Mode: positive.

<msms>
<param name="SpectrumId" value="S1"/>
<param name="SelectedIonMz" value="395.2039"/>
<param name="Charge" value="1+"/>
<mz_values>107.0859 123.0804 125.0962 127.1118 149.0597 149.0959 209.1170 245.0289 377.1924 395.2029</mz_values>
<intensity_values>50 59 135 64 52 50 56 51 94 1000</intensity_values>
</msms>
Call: Fragments with one fitting formula: 127.1118 C8H15O+, 125.0962 C8H13O+, 123.0804 C8H11O+, 107.0859 C8H11+. Elutes at 181 s.

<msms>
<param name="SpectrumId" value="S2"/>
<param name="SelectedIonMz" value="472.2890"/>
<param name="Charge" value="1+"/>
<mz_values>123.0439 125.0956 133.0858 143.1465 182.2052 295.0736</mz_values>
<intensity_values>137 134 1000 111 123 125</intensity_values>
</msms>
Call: No annotation. Elutes at 181 s.

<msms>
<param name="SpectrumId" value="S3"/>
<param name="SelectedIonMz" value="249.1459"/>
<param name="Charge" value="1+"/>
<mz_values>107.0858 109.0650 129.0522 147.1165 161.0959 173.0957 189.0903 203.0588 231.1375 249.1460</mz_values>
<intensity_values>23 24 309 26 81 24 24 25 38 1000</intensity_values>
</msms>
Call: Fragments with one fitting formula: 109.0650 C7H9O+, 107.0858 C8H11+. Elutes at 182 s.

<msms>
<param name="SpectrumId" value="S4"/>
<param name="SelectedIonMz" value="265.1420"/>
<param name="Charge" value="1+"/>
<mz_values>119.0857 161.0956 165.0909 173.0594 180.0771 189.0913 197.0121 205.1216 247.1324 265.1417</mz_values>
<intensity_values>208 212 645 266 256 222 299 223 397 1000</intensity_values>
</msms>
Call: Fragments with one fitting formula: 119.0857 C9H11+. Elutes at 182 s.

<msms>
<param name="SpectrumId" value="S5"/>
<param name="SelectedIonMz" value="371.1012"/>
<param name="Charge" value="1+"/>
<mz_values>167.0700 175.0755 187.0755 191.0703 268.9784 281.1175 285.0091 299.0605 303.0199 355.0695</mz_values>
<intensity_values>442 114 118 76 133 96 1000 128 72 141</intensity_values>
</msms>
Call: Likely siloxane background ion. A better scan would help confirm this. Confidence 0.93. Elutes at 183 s.

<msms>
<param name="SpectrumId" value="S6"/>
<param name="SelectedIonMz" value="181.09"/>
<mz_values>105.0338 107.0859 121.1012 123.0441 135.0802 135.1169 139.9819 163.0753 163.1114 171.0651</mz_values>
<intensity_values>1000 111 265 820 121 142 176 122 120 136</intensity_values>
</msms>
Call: Unassigned. Elutes at 183 s.

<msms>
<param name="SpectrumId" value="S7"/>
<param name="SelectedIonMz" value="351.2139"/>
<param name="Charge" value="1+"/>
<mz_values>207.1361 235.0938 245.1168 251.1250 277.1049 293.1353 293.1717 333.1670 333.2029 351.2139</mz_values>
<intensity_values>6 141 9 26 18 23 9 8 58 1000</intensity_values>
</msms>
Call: No confident match or formula. Elutes at 183 s.

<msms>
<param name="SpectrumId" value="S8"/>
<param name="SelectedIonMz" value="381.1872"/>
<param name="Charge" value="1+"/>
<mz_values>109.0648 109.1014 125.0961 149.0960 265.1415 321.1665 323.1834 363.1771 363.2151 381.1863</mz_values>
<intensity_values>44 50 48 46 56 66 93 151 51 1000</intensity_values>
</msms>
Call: Fragments with one fitting formula: 125.0961 C8H13O+, 109.1014 C8H13+, 109.0648 C7H9O+. Elutes at 185 s.

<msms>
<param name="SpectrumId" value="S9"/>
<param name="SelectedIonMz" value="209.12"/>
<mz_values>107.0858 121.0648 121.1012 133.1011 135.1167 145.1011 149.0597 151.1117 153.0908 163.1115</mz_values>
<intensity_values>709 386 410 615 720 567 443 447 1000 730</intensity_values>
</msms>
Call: Unassigned. Elutes at 186 s.

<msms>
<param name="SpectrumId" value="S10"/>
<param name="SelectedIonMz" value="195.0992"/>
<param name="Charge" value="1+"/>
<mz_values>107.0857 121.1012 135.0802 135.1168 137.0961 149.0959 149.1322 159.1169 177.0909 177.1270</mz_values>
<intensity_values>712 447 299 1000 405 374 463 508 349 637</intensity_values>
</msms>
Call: Unknown. Elutes at 187 s.

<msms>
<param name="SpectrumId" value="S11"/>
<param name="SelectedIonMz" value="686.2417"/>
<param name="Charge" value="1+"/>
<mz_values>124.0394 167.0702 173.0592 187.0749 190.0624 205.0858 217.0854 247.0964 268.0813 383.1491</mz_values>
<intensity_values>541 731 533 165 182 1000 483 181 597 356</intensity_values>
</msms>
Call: Fragments with one fitting formula: 124.0394 C6H6NO2+. Elutes at 188 s.

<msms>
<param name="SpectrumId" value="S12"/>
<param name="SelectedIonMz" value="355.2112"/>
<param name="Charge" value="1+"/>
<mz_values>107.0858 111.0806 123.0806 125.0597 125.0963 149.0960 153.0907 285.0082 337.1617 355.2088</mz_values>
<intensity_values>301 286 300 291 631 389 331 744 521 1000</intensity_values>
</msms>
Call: Fragments with one fitting formula: 149.0960 C10H13O+, 125.0963 C8H13O+, 125.0597 C7H9O2+, 123.0806 C8H11O+, 111.0806 C7H11O+, 107.0858 C8H11+. Elutes at 189 s.

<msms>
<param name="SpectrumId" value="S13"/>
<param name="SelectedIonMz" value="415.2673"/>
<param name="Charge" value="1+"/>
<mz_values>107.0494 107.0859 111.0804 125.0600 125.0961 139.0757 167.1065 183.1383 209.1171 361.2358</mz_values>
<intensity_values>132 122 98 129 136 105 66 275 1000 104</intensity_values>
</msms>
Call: Fragments with one fitting formula: 125.0961 C8H13O+, 125.0600 C7H9O2+, 111.0804 C7H11O+, 107.0859 C8H11+, 107.0494 C7H7O+. Elutes at 190 s.

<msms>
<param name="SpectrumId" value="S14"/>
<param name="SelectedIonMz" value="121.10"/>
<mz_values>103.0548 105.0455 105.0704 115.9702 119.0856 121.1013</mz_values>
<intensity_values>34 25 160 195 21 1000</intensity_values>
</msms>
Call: Fragments with one fitting formula: 119.0856 C9H11+, 105.0704 C8H9+. Elutes at 191 s.

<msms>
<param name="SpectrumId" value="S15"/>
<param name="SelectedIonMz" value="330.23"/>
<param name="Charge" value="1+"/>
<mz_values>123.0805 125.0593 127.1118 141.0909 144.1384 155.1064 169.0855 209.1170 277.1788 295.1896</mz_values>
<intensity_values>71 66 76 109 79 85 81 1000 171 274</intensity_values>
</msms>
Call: Fragments with one fitting formula: 144.1384 C8H18NO+, 127.1118 C8H15O+, 123.0805 C8H11O+. Elutes at 192 s.

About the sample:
Instrument: qExactive
Run type: blank
Method: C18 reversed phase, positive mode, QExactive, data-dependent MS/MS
Study: Fermentation Festival Samples GNPS
